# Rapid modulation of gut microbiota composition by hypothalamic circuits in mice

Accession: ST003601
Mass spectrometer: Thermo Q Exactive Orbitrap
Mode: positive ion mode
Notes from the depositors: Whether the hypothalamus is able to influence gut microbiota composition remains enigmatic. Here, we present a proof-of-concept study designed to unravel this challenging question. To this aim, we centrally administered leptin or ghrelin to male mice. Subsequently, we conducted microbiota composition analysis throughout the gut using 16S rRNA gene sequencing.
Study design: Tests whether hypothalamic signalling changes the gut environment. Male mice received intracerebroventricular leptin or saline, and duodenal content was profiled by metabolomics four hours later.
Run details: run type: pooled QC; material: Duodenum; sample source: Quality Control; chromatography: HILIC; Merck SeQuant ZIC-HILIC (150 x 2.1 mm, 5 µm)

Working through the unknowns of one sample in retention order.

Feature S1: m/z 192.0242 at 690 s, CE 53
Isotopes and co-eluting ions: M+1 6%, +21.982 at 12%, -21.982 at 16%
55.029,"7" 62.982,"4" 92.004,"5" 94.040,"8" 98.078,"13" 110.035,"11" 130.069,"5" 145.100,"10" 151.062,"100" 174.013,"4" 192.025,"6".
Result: No confident match or formula.

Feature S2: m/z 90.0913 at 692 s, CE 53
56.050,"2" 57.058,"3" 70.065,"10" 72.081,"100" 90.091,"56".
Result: [M+H]+ of C4H11NO, probably Dimethylethanolamine, CN(C)CCO. Class: Organonitrogen compounds. Confidence 0.77. The spectrum may be mixed.
Fragment ions: 90.091 = C4H12NO+ precursor; 72.081 = C4H10N+ (H2O lost)
Structure candidates for C4H11NO [M+H]+, most likely first: Dimethylethanolamine, CN(C)CCO 0.77; none of these 0.23

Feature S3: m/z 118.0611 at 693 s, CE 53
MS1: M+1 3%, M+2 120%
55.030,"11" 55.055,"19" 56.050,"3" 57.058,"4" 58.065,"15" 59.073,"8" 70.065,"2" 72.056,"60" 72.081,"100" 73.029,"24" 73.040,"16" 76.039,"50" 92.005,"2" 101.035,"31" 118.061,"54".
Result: Likely formula C3H7N3O2 ([M+H]+, ion C3H8N3O2+). Class: Carboxylic acids and derivatives. Confidence 0.96.
Fragment ions: 118.061 = C3H8N3O2+ precursor; 101.035 = C3H5N2O2+ (NH3 lost); 76.039 = C2H6NO2+ (CH2N2 lost); 73.040 = C2H5N2O+ (CH3NO lost); 55.030 = C2H3N2+ (CH5NO2 lost)

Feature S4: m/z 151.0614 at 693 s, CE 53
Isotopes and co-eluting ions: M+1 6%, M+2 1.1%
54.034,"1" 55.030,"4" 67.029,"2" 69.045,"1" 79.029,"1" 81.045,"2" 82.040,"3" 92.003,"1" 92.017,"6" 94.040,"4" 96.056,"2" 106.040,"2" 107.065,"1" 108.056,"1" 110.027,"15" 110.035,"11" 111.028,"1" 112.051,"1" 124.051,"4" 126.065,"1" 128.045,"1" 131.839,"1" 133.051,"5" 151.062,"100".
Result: Ion formula C6H7N4O+; adduct and structure open. Class: Imidazopyrimidines. Confidence 1.00.
Fragment ions: 151.062 = C6H7N4O+ precursor; 133.051 = C6H5N4+ (H2O lost); 124.051 = C5H6N3O+ (HCN lost); 112.051 = C4H6N3O+ (C2HN lost); 110.035 = C4H4N3O+ (C2H3N lost); 108.056 = C5H6N3+ (HNCO lost); 106.040 = C5H4N3+ (CH3NO lost); 96.056 = C4H6N3+ (C2HNO lost); 94.040 = C4H4N3+ (C2H3NO lost); 82.040 = C3H4N3+ (C3H3NO lost); 81.045 = C4H5N2+ (C2H2N2O lost); 79.029 = C4H3N2+ (C2H4N2O lost); 69.045 = C3H5N2+ (C3H2N2O lost); 67.029 = C3H3N2+ (C3H4N2O lost); 55.030 = C2H3N2+ (C4H4N2O lost); 54.034 = C3H4N+ (C3H3N3O lost)

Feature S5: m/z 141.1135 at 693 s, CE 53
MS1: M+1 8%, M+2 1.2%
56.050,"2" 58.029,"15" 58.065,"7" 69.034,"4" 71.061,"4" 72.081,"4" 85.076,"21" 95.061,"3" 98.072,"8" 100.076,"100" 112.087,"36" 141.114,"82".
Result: Ion formula C6H13N4+; adduct and structure open.

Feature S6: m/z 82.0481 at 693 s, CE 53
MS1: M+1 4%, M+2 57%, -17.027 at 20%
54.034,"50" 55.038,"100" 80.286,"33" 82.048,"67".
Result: Ion formula C4H5N2+; adduct and structure open. What was isolated is the M+1 isotope of that ion.

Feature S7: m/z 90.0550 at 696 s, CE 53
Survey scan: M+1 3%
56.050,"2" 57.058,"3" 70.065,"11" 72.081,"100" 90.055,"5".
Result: Best ion formula, uncertain: C3H8NO2+. Possibly formed in the source. Some main peaks are unassigned, so the spectrum may be mixed.

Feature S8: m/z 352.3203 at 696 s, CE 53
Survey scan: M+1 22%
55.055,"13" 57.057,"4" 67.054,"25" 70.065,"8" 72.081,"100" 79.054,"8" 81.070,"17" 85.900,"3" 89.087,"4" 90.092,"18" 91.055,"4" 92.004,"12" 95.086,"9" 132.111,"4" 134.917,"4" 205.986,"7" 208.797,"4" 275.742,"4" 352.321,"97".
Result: Tentatively 2-(dimethylamino)ethyl (9Z,12Z)-octadeca-9,12-dienoate, CCCCCC=CCC=CCCCCCCCC(=O)OCCN(C)C or a related isomer (C22H41NO2, [M+H]+). Class: Fatty Acyls. Confidence 0.54.
Fragment ions: 352.321 = C22H42NO2+ precursor; 95.086 = C7H11+; 91.055 = C7H7+; 90.092 = C4H12NO+; 81.070 = C6H9+; 79.054 = C6H7+; 72.081 = C4H10N+; 70.065 = C4H8N+; 67.054 = C5H7+; 55.055 = C4H7+
Structure candidates for C22H41NO2 [M+H]+, most likely first: 2-(dimethylamino)ethyl (9Z,12Z)-octadeca-9,12-dienoate, CCCCCC=CCC=CCCCCCCCC(=O)OCCN(C)C 0.54; N-(1-hydroxybutan-2-yl)octadeca-9,12-dienamide, CCCCCC=CCC=CCCCCCCCC(=O)NC(CC)CO 0.05; none of these 0.41

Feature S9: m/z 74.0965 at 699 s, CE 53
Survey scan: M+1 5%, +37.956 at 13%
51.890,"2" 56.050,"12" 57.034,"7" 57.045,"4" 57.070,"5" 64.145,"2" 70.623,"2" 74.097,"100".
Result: Best ion formula, uncertain: C4H12N+.

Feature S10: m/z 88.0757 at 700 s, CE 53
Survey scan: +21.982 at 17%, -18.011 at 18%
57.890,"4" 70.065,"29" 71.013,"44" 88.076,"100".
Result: Likely formula C4H9NO ([M+H]+, ion C4H10NO+).

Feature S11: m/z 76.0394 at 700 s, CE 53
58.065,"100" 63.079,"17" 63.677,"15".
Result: Best ion formula, uncertain: C2H6NO2+. This scan alone may not settle the call. Some main peaks are unassigned, so the spectrum may be mixed.

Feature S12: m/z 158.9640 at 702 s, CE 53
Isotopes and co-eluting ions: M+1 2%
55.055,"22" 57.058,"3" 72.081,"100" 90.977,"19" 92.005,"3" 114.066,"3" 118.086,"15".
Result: Not annotated.

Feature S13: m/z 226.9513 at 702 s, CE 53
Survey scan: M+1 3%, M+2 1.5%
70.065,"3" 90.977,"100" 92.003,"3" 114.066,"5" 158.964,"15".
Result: Probably not a sample metabolite as such: salt cluster ion, C3H3O6Na4+. Confidence 0.97.

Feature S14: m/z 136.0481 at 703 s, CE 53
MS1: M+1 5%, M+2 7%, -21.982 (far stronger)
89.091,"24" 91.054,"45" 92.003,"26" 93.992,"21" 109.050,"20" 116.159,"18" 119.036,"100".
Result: Unassigned.

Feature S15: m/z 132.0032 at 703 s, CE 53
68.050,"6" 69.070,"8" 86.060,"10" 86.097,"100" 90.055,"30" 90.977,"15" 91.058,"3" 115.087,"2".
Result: No annotation. The spectrum may be mixed.
